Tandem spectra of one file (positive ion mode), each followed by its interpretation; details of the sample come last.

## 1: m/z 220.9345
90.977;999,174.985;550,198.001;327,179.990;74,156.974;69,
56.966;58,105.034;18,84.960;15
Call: Likely inorganic or metal-containing ion. Estimated probability 0.80. tR 5.8 min.

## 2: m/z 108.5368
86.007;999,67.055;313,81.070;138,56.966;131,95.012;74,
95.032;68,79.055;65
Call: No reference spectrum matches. No formula scored well. tR 5.7 min.

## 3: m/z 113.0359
113.035;999 = C4H5N2O2+ precursor,70.029;457 = C3H4NO+,69.034;293,96.008;265 = C4H2NO2+,95.024;43 = C4H3N2O+,
68.050;37,86.060;18,90.001;11,95.061;11,67.055;10,
59.061;10,55.976;9,60.958;8
Call: [M+H]+ of C4H4N2O2; best candidate, uncertain: Uracil, O=c1cc[nH]c(=O)[nH]1. Estimated probability 0.52. tR 5.7 min.
Chance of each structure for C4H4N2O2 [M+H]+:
Uracil, O=c1cc[nH]c(=O)[nH]1 (52%)
something else (48%)

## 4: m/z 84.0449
84.045;999 = C4H6NO+ precursor,56.050;222 = C3H6N+,67.055;8,51.957;7
Call: Likely formula C4H5NO ([M+H]+, ion C4H6NO+). A better scan would help confirm this. Estimated probability 0.75. tR 5.8 min.

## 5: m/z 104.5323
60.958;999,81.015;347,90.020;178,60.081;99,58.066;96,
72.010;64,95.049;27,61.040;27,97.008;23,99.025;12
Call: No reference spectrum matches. No formula scored well. tR 5.8 min.

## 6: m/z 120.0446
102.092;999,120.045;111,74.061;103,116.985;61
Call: Tentative composition C7H6NO+. tR 5.7 min.

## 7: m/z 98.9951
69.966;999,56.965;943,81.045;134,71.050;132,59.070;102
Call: Likely inorganic or metal-containing ion. Estimated probability 0.80. tR 5.7 min.

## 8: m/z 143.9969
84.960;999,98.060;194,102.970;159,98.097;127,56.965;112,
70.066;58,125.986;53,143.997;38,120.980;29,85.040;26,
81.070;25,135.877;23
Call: Likely inorganic or metal-containing ion. A better scan would help confirm this. Estimated probability 0.78. tR 5.7 min.

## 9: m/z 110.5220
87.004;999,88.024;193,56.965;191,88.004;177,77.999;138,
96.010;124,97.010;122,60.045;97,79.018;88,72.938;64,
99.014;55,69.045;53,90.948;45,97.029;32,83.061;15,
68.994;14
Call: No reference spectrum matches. No formula scored well. tR 5.8 min.

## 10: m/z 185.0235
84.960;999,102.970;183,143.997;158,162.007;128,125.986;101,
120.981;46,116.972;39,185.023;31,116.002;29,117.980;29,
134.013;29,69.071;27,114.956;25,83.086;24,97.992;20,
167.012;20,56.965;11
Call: Likely calcium adduct ion: CaC5H9N2O3+. Estimated probability 0.93. tR 5.7 min.

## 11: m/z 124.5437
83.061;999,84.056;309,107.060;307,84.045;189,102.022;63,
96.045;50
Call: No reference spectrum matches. No formula scored well. tR 5.8 min.

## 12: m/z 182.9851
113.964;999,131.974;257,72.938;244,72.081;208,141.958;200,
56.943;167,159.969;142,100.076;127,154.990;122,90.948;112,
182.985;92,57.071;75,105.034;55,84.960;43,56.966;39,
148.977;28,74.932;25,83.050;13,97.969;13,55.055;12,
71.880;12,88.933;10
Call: Likely iron adduct ion: FeC5H7N2O2+. Estimated probability 0.82. tR 5.7 min.

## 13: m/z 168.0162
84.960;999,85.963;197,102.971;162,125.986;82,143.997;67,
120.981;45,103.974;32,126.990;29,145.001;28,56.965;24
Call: Likely inorganic or metal-containing ion. Estimated probability 0.80. tR 5.7 min.

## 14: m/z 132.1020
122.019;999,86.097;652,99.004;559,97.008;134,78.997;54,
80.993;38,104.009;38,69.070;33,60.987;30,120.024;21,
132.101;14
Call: The ion is C6H14NO2+. Some main peaks are unassigned, so the spectrum may be mixed. tR 5.8 min.

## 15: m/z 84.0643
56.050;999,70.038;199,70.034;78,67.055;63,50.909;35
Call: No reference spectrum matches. No formula scored well. tR 5.7 min.

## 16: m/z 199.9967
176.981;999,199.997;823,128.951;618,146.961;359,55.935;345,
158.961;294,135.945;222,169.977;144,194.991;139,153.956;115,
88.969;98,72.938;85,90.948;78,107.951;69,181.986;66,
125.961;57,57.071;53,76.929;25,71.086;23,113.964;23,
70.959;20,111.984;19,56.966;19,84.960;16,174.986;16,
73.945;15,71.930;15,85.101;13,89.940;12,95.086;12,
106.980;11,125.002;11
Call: Likely inorganic or metal-containing ion. Estimated probability 0.80. tR 5.7 min.

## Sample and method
Acquired on: Q Exactive Plus
Extract: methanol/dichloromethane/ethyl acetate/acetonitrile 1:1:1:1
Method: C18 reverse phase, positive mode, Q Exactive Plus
State: OK
Setting: city: Choctaw
Material: backyard soil
Data set: Universtiy of Oklahoma USA soils 2019
MassIVE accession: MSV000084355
